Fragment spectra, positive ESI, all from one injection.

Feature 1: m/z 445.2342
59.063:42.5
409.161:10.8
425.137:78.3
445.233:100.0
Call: Composition C24H33N2O6+; not identified further. Another ion of the same compound would help confirm this. Much of the strong signal is not assigned to this ion. It comes off at 30 s.

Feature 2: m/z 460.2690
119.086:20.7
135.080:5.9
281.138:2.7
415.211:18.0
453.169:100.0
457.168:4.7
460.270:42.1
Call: Precursor loses C2H7N to 415.211. By mass alone: 119.086 C9H11+. It comes off at 32 s.

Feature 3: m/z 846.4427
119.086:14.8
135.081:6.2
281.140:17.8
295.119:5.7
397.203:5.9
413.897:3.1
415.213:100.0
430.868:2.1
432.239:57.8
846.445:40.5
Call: By mass alone: 135.081 C9H11O+, 119.086 C9H11+. It comes off at 34 s.

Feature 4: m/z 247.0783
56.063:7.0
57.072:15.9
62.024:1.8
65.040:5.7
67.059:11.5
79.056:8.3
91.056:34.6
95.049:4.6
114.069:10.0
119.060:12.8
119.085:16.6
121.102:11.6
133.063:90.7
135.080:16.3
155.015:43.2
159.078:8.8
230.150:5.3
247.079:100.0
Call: Ion formula probably C14H15O2S+. This scan alone may not settle the call. It comes off at 35 s.

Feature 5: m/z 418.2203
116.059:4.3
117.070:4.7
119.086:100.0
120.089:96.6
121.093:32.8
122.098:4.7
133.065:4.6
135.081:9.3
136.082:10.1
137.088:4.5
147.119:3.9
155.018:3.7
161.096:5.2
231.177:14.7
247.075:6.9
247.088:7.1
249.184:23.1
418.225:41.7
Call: By mass alone: 135.081 C9H11O+, 119.086 C9H11+. It comes off at 36 s.

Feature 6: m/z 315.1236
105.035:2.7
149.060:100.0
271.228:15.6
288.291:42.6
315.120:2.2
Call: Tentatively Diethylene glycol dibenzoate, O=C(OCCOCCOC(=O)c1ccccc1)c1ccccc1 (C18H18O5, [M+H]+). Estimated probability 0.51. It comes off at 39 s.
Structure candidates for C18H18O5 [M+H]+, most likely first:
- Diethylene glycol dibenzoate, O=C(OCCOCCOC(=O)c1ccccc1)c1ccccc1 (0.51)
- other (0.49)
Peak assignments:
- m/z 149.060 C9H9O2+
- m/z 315.120 C18H19O5+ (precursor)

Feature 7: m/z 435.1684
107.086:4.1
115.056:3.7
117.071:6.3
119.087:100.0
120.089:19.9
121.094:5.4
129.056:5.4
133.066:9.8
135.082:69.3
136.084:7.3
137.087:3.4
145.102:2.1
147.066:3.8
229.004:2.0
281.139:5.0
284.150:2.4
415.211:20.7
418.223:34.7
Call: By mass alone: 135.082 C9H11O+, 119.087 C9H11+, 117.071 C9H9+. It comes off at 44 s.

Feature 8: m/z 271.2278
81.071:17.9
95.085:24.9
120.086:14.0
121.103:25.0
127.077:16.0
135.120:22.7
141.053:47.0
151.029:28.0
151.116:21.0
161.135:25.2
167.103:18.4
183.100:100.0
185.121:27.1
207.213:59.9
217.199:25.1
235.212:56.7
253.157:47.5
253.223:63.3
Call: Ion formula probably C16H31O3+. This scan alone may not settle the call. Much of the strong signal is not assigned to this ion. It comes off at 46 s.

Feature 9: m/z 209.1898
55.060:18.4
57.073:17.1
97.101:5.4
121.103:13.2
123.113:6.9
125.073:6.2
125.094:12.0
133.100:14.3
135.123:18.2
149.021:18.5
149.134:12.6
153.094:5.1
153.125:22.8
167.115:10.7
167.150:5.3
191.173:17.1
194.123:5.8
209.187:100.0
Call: By mass alone: 97.101 C7H13+. It comes off at 48 s.

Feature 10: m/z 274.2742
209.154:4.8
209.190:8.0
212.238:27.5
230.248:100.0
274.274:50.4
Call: C16H36NO2+; most likely C16H35NO2 as [M+H]+. No structure assigned. Estimated probability 0.70. It comes off at 49 s.
Structure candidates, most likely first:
- Palmitic acid, CCCCCCCCCCCCCCCC(=O)O as [M+NH4]+ (0.17)
- 2-hydroxydodecyl-(1-hydroxyethyl)-dimethylazanium, CCCCCCCCCCC(O)C[N+](C)(C)C(C)O as [M]+ (0.04)
- 1-(1-hydroxyethylamino)tetradecan-2-ol, CCCCCCCCCCCCC(O)CNC(C)O as [M+H]+ (0.03)
- other (0.76)
Peak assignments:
- m/z 212.238 C14H30N+
- m/z 230.248 C14H32NO+
- m/z 274.274 C16H36NO2+ (precursor)

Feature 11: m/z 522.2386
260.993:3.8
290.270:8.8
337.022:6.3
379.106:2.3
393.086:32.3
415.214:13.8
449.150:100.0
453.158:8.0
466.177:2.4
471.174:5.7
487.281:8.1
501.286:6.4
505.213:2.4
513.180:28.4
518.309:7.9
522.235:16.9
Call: Candidate ion formulas, none certain: C23H40NO10S+ (score 0.09, explains 58%). It comes off at 49 s.

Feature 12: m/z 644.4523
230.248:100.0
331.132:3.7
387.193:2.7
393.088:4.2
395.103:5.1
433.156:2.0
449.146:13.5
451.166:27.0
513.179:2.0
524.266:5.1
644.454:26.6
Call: Candidate ion formulas, none certain: C38H62NO7+ (score 0.12, explains 35%). It comes off at 50 s.

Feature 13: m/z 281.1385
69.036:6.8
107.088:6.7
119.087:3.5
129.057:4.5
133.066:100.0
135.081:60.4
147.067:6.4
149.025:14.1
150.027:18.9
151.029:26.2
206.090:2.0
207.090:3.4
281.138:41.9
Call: Composition C15H21O5+; not identified further. This scan alone may not settle the call. Estimated probability 0.97. It comes off at 51 s.
Peak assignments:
- m/z 133.066 C9H9O+
- m/z 135.081 C9H11O+
- m/z 281.138 C15H21O5+ (precursor)

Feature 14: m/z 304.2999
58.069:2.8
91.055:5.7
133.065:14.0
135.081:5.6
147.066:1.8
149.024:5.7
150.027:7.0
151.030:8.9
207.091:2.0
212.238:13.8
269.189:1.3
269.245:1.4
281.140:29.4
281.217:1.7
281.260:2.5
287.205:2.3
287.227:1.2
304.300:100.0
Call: Ion formula probably C21H38N+. It comes off at 51 s.

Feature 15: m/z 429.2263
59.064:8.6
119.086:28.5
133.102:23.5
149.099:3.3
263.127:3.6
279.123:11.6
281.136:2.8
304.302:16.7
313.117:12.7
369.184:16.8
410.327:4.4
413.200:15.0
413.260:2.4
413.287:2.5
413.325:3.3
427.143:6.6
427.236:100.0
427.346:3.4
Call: Ion formula probably C25H33O6+. This scan alone may not settle the call. Much of the strong signal is not assigned to this ion. It comes off at 52 s.

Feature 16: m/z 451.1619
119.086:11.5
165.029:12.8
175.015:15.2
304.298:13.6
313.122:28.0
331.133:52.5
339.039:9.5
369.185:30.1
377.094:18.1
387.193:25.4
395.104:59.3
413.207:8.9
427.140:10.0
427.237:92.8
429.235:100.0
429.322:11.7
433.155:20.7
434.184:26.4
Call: By mass alone: 119.086 C9H11+. It comes off at 52 s.

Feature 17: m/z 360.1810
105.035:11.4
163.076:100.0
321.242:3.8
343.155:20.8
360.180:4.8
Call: Tentatively Di(propylene glycol) dibenzoate, CC(COCC(C)OC(=O)c1ccccc1)OC(=O)c1ccccc1 or a related isomer (C20H22O5, [M+NH4]+). Estimated probability 0.58. It comes off at 54 s.
Structure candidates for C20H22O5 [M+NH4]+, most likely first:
- Di(propylene glycol) dibenzoate, CC(COCC(C)OC(=O)c1ccccc1)OC(=O)c1ccccc1 (0.40)
- 3-(3-benzoyloxypropoxy)propyl benzoate, O=C(OCCCOCCCOC(=O)c1ccccc1)c1ccccc1 (0.08)
- 2-(2-benzoyloxypropoxy)propyl benzoate, CC(COC(=O)c1ccccc1)OCC(C)OC(=O)c1ccccc1 (0.04)
- 2-(1-benzoyloxypropan-2-yloxy)propyl benzoate, CC(COC(=O)c1ccccc1)OC(C)COC(=O)c1ccccc1 (0.03)
- other (0.45)
Peak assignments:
- m/z 105.035 C7H5O+
- m/z 163.076 C10H11O2+
- m/z 343.155 C20H23O5+
- m/z 360.180 C20H26NO5+ (precursor)

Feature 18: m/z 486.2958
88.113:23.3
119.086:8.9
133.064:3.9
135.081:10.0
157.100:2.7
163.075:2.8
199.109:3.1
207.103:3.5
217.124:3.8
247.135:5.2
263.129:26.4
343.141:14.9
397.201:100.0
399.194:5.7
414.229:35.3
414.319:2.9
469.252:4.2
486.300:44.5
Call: By mass alone: 135.081 C9H11O+, 119.086 C9H11+. It comes off at 54 s.

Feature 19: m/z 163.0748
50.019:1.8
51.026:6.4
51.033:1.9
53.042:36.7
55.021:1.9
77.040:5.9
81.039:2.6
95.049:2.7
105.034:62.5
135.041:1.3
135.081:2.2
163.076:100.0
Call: Ion formula probably C10H11O2+. Possibly formed in the source. Estimated probability 0.82. It comes off at 56 s.
Peak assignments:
- m/z 77.040 C6H5+
- m/z 95.049 C6H7O+
- m/z 105.034 C7H5O+
- m/z 163.076 C10H11O2+ (precursor)

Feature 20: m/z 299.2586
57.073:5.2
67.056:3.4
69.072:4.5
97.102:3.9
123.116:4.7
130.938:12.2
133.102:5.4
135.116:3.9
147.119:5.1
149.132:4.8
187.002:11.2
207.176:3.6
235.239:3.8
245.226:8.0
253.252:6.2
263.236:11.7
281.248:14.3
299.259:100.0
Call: Precursor loses H2O to 281.248. By mass alone: 97.102 C7H13+. It comes off at 59 s.

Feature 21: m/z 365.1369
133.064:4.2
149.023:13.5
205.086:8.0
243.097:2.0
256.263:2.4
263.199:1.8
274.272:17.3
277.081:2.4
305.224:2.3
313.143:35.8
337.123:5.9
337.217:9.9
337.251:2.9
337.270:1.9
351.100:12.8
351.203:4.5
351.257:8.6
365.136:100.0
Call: Ion formula probably C20H22NaO5+. Another ion of the same compound would help confirm this. It comes off at 62 s.

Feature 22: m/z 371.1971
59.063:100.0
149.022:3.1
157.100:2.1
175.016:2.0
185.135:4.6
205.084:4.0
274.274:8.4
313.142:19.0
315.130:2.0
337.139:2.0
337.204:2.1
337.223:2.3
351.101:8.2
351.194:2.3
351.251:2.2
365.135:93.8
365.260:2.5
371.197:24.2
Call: Composition C21H27N2O4+; not identified further. Another ion of the same compound would help confirm this. Much of the strong signal is not assigned to this ion. It comes off at 62 s.

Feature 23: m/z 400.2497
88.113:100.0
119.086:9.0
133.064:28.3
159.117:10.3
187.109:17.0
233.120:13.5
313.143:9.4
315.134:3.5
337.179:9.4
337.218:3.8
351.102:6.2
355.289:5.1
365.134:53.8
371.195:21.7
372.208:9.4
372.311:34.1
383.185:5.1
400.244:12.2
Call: By mass alone: 159.117 C12H15+, 119.086 C9H11+, 88.113 C5H14N+. It comes off at 62 s.

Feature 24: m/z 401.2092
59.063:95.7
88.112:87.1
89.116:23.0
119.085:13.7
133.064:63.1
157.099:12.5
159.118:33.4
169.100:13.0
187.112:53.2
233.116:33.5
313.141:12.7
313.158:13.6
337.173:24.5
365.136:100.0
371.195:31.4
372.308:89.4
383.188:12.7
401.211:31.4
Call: By mass alone: 159.118 C12H15+, 88.112 C5H14N+. It comes off at 62 s.

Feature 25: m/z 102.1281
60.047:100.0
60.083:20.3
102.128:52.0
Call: Ion formula probably C6H16N+. Much of the strong signal is not assigned to this ion. It comes off at 64 s.

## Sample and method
Organism or sample type: Mus musculus
Genotype: Abca1/Abcg1 double knockout, rod specific
Material: retinal tissue
Time: 1 year old
Project: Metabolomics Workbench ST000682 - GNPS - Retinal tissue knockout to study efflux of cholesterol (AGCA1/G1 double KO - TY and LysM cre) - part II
